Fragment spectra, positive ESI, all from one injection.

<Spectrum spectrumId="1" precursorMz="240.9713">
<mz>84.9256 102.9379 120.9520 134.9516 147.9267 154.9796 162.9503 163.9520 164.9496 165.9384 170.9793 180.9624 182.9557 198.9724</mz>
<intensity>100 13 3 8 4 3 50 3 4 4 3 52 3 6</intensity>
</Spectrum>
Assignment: Reads as inorganic or metal-containing ion. Retention 1.9 min.

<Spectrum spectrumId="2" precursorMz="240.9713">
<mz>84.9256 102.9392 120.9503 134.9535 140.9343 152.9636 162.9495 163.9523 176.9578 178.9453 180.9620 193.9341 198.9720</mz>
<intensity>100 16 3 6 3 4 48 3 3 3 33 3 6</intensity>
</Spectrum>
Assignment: Reads as inorganic or metal-containing ion. Retention 2.5 min.

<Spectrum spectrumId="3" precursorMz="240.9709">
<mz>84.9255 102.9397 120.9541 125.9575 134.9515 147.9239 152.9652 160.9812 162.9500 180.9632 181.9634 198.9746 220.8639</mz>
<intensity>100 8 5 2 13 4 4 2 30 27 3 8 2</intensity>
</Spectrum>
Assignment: Reads as inorganic or metal-containing ion. Retention 3.3 min.

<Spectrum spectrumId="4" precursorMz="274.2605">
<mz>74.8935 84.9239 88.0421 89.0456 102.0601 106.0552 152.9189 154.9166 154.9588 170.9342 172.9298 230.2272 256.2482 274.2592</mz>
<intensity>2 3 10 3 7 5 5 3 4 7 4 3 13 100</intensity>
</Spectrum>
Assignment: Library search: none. No formula scored well. Neutral losses: H2O to 256.2482. Retention 3.6 min.

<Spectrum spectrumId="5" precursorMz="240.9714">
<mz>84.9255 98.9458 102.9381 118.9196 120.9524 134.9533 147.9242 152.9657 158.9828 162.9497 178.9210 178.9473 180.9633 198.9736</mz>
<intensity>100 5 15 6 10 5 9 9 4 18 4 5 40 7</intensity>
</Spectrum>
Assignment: Reads as inorganic or metal-containing ion. Retention 3.9 min.

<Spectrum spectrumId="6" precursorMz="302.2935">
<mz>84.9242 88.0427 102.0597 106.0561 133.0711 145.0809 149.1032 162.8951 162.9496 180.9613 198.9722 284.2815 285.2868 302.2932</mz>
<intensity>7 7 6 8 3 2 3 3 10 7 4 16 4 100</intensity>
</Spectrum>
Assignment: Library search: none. No formula scored well. Neutral losses: H2O to 284.2815. Retention 4.4 min.

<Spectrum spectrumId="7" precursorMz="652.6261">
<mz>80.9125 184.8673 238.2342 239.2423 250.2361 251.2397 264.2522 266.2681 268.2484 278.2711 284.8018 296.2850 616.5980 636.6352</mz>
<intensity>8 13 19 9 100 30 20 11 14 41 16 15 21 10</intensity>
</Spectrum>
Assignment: Ion formula C41H82NO4+; adduct and structure open. Much of the strong signal is not assigned to this ion. Retention 8.1 min.

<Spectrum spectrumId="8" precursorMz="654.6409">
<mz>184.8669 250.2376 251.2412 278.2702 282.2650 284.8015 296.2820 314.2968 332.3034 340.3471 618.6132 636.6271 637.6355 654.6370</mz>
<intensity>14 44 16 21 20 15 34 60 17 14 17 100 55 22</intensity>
<label>"" "" "" "" "" "" "" "" "" "" "C41H80NO2+" "C41H82NO3+" "" "C41H84NO4+ precursor"</label>
</Spectrum>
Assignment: Probably Cer 41:0;O3, C41H83NO4, as [M+H]+. Retention 8.5 min.

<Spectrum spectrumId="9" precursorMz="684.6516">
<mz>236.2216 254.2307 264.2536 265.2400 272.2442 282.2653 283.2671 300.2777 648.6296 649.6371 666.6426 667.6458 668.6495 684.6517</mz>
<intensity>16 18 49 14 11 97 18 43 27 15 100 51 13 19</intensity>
<label>"" "" "" "" "" "" "" "" "C42H82NO3+" "" "C42H84NO4+" "" "" "C42H86NO5+ precursor"</label>
</Spectrum>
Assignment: C42H86NO5+; most likely C42H85NO5 as [M+H]+. No structure assigned. Class: Sphingolipids. Retention 8.6 min.

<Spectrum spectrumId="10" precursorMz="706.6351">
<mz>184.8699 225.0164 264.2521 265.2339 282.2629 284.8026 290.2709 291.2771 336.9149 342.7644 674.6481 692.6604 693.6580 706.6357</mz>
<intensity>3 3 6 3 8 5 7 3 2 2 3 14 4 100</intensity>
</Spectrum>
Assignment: Best ion formula, uncertain: C42H85NNaO5+. Another ion of the same compound would help confirm this. Retention 8.7 min.

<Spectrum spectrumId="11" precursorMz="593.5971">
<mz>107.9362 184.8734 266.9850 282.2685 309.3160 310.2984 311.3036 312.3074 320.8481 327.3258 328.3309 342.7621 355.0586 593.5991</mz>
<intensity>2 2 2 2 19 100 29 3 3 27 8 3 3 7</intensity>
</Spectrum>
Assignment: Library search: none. Ranked ion formulas (unconfirmed): C38H77N2O2+ (63% of fragment height). Retention 9.2 min.

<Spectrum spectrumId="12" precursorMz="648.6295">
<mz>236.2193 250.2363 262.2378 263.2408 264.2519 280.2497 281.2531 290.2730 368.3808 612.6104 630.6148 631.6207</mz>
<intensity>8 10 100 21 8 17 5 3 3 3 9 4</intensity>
<label>"" "" "C14H32NO3+" "" "" "" "" "" "" "" "C42H80NO2+" ""</label>
</Spectrum>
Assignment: C42H82NO3+; most likely C42H81NO3 as [M+H]+. No structure assigned. Retention 9.2 min.

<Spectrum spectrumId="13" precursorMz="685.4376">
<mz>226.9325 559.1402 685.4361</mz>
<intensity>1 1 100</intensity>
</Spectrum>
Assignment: Ion formula C42H63NaO4P+; adduct and structure open. Another ion of the same compound would help confirm this. Retention 10.0 min.

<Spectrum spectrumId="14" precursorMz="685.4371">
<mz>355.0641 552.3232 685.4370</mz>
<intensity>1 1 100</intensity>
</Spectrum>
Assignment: Ion formula C42H63NaO4P+; adduct and structure open. Another ion of the same compound would help confirm this. Retention 10.2 min.

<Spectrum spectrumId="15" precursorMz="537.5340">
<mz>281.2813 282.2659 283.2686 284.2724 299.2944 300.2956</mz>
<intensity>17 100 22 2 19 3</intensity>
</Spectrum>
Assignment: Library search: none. Ranked ion formulas (unconfirmed): C34H69N2O2+ (72% of fragment height). Retention 10.2 min.

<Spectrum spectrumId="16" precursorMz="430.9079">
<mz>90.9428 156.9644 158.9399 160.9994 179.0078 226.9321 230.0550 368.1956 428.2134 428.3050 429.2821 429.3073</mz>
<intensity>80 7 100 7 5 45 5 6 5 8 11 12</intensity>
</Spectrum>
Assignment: Reads as inorganic or metal-containing ion. Retention 10.7 min.

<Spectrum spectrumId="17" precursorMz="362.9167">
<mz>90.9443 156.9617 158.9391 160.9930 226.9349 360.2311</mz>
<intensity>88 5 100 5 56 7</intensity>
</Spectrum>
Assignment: Reads as inorganic or metal-containing ion. Retention 10.7 min.

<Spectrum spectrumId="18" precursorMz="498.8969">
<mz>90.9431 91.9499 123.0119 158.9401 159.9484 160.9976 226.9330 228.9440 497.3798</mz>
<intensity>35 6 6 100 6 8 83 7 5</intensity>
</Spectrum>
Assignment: Reads as inorganic or metal-containing ion. Retention 10.7 min.

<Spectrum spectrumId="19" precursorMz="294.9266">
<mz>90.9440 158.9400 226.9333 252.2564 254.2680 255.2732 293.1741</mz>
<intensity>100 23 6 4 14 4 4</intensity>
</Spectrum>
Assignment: Reads as inorganic or metal-containing ion. Retention 10.8 min.

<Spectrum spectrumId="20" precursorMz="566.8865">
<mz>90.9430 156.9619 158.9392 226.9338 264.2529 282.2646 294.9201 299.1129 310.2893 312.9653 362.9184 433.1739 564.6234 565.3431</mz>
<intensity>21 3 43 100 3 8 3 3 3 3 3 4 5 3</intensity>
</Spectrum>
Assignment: Reads as inorganic or metal-containing ion. Retention 10.8 min.

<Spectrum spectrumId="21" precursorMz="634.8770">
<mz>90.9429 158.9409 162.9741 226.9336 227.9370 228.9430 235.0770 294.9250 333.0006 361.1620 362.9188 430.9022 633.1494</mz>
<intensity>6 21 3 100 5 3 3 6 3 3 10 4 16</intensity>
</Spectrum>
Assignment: Reads as inorganic or metal-containing ion. Retention 10.9 min.

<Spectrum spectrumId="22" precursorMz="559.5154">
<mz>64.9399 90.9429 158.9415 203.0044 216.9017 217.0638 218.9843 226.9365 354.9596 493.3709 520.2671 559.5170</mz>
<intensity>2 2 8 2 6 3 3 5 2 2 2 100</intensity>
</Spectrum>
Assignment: Reads as inorganic or metal-containing ion. Retention 10.9 min.

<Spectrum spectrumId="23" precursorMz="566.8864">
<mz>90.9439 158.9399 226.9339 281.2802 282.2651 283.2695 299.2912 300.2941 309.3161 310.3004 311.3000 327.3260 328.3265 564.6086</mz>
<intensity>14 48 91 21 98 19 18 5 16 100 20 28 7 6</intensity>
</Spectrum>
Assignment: Reads as inorganic or metal-containing ion. This scan alone may not settle the call. Retention 11.3 min.

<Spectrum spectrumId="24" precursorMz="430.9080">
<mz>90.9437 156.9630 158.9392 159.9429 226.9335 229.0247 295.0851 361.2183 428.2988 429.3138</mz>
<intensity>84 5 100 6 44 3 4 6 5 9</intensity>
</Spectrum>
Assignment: Reads as inorganic or metal-containing ion. Retention 11.4 min.

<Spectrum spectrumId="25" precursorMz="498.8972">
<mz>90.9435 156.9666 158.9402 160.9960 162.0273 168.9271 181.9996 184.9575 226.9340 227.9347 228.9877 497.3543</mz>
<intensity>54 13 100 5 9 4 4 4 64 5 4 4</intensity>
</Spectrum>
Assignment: Reads as inorganic or metal-containing ion. Retention 11.4 min.

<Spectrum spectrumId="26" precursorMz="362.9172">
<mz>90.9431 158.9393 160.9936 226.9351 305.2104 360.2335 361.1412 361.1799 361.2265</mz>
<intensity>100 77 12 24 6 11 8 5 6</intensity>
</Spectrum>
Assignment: Reads as inorganic or metal-containing ion. Retention 11.4 min.

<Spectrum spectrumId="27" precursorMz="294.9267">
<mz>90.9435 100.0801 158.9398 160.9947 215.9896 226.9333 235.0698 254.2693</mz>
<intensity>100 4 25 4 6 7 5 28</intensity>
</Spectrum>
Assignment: Reads as inorganic or metal-containing ion. Retention 11.6 min.

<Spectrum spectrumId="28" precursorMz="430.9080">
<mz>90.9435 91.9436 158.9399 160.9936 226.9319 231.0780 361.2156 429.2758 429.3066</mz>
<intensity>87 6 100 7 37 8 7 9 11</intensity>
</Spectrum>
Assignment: Reads as inorganic or metal-containing ion. Retention 12.0 min.

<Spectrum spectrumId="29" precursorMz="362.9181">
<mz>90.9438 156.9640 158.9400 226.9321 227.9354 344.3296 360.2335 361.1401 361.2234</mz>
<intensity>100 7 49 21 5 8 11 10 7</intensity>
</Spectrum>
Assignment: Reads as inorganic or metal-containing ion. Retention 12.0 min.

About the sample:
Acquired on: maXis
This injection: method: C18 reversed phase, ESI, maXis Q-TOF; run type: blank
Dataset: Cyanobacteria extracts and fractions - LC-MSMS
